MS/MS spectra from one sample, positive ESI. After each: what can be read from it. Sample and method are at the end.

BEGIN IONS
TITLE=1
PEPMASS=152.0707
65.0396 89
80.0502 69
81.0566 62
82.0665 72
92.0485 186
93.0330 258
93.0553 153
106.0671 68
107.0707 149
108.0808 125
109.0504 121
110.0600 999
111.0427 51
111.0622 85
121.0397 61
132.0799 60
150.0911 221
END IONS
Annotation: Tentatively Acetaminophen, CC(=O)Nc1ccc(O)cc1 (C8H9NO2, [M+H]+). This spectrum alone may not be enough to confirm it. Estimated probability 0.51. Eluted at 0.5 min.
Candidates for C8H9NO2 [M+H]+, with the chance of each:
Acetaminophen, CC(=O)Nc1ccc(O)cc1 0.51
other 0.49
Fragment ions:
80.0502 C5H6N+
92.0485 C6H6N+
93.0330 C6H5O+
108.0808 C7H10N+
110.0600 C6H8NO+

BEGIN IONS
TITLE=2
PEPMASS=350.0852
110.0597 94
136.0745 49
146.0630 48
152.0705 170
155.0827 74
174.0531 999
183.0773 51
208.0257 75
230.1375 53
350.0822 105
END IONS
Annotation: Likely Acetaminophen glucuronide, CC(=O)Nc1ccc(OC2OC(C(=O)O)C(O)C(O)C2O)cc1 or a close isomer (C14H17NO8, [M+Na]+). Class: Organooxygen compounds. Estimated probability 0.72. Eluted at 0.5 min.
Candidates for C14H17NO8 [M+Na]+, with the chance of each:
Acetaminophen glucuronide, CC(=O)Nc1ccc(OC2OC(C(=O)O)C(O)C(O)C2O)cc1 0.72
CC(=O)Nc1ccccc1OC1OC(C(=O)O)C(O)C(O)C1O 0.03
CC(=O)Nc1cccc(OC2OC(C(=O)O)C(O)C(O)C2O)c1 (in silico) 0.03
other 0.22
Fragment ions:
110.0597 C6H8NO+
152.0705 C8H10NO2+
174.0531 C8H9NNaO2+
183.0773 C11H12NaO+
350.0822 C14H17NNaO8+ precursor

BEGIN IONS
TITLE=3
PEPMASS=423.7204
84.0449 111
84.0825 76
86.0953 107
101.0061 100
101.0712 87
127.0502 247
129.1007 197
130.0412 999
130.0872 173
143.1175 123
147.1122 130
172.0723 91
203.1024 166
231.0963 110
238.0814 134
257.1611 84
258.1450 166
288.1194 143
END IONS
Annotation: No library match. No confident formula. Small ions: 147.1122 C6H15N2O2+, 127.0502 C5H7N2O2+, 101.0712 C4H9N2O+, 84.0449 C4H6NO+. Eluted at 0.7 min.

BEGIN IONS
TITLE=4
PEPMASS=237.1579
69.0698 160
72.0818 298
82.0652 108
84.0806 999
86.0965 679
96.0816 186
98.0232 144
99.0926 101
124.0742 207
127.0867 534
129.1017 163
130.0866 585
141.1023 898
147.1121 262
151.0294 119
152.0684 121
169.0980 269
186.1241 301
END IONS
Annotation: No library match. No confident formula. Small ions: 147.1121 C6H15N2O2+, 141.1023 C7H13N2O+, 130.0866 C6H12NO2+, 127.0867 C6H11N2O+, 98.0232 C4H4NO2+, 86.0965 C5H12N+, 84.0806 C5H10N+, 82.0652 C5H8N+, 69.0698 C5H9+. Eluted at 0.7 min.

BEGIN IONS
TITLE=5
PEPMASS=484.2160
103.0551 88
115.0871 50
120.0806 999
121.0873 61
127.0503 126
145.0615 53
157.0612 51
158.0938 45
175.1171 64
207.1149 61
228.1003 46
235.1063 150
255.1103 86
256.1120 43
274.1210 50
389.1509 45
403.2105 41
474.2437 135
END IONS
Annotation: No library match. No confident formula. Small ions: 157.0612 C6H9N2O3+, 127.0503 C5H7N2O2+, 120.0806 C8H10N+. Eluted at 0.9 min.

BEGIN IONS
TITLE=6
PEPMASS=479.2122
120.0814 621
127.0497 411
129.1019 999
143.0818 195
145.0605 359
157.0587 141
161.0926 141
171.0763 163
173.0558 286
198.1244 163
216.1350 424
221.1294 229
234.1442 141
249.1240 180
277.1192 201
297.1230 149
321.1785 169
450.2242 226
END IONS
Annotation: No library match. No confident formula. Small ions: 173.0558 C6H9N2O4+, 171.0763 C7H11N2O3+, 145.0605 C5H9N2O3+, 143.0818 C6H11N2O2+, 127.0497 C5H7N2O2+, 120.0814 C8H10N+. Eluted at 1.1 min.

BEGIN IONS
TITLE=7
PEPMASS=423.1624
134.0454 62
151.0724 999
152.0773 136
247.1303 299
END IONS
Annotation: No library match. No confident formula. Losses from the precursor: C6H8O6 to 247.1303. Eluted at 1.1 min.

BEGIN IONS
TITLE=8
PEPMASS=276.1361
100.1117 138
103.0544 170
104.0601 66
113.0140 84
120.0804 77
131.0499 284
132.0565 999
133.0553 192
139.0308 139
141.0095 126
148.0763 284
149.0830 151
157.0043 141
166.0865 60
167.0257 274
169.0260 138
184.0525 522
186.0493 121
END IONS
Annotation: Reads as calcium adduct ion (CaC10H24N2O4+). Estimated probability 0.52. Eluted at 1.2 min.

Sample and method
Species: Homo sapiens
Instrument: maXis
This injection: rerun: yes; extract: ethanol-water (9:1); clinical group: AIDS; method: C18 reverse phase, positive ESI, Bruker maXis Impact HD; material: blood plasma
Data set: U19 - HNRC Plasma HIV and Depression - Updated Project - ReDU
Keywords: HNRC, Plasma, HIV, Depression
